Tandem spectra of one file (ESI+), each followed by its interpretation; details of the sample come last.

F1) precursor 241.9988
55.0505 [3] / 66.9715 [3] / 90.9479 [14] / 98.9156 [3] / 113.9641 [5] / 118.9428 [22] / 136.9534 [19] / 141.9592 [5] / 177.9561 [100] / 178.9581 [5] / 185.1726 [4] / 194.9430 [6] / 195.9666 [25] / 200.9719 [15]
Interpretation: Reads as inorganic or metal-containing ion. Confidence 0.80. RT 76 s.

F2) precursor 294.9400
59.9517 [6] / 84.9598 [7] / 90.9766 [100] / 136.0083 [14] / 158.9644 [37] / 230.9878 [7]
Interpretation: Reads as inorganic or metal-containing ion. Confidence 0.80. RT 189 s.

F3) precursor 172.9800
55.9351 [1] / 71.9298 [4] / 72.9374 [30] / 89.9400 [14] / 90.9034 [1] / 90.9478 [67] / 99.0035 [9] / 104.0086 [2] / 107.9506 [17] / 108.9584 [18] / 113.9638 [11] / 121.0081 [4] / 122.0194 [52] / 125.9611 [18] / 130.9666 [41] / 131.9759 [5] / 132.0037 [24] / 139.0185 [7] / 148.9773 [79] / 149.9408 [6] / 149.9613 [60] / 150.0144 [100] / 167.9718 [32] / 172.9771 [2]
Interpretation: Reads as inorganic or metal-containing ion. Confidence 0.80. RT 319 s.

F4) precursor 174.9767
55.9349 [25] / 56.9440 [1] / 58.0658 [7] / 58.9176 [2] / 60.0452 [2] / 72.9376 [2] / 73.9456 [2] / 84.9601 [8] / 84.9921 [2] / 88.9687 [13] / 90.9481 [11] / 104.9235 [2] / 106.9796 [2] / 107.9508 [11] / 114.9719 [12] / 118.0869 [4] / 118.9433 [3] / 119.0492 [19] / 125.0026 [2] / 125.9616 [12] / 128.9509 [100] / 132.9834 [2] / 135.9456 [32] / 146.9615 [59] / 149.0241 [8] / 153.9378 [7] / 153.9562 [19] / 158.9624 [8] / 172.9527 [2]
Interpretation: Reads as inorganic or metal-containing ion. Confidence 0.80. RT 517 s.

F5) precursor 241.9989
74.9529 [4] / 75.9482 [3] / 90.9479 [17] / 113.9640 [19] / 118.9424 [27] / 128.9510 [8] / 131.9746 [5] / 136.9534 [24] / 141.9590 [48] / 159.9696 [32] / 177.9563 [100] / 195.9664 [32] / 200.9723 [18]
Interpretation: Reads as inorganic or metal-containing ion. Confidence 0.80. RT 594 s.

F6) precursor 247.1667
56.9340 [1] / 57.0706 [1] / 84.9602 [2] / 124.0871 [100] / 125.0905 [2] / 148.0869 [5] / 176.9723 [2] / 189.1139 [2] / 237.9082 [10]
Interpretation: The ion at 124.0871 would be the monomer if this is a proton-bound dimer. RT 676 s.

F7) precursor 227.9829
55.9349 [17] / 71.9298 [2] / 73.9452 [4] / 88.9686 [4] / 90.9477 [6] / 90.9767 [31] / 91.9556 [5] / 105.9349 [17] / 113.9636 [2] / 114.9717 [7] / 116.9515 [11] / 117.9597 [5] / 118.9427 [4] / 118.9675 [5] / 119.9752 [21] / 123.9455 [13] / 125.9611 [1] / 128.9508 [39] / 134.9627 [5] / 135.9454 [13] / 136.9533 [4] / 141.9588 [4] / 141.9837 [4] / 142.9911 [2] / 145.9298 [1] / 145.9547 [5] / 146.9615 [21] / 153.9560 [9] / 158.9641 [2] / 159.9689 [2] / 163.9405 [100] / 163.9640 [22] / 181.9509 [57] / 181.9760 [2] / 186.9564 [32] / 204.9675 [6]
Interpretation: Reads as inorganic or metal-containing ion. Confidence 0.80. RT 1011 s.

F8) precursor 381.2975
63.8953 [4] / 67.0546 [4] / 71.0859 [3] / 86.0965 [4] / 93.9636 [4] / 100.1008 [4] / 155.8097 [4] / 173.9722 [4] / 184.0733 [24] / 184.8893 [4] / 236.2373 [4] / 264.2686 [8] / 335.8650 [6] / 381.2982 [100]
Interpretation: Unknown. RT 1039 s.

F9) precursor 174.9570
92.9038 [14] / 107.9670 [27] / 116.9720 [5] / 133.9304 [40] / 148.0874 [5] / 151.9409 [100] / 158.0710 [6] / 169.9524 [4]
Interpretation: Reads as inorganic or metal-containing ion. Confidence 0.80. RT 1221 s.

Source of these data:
Instrument: Q-Exactive plus
Run type: blank
Project: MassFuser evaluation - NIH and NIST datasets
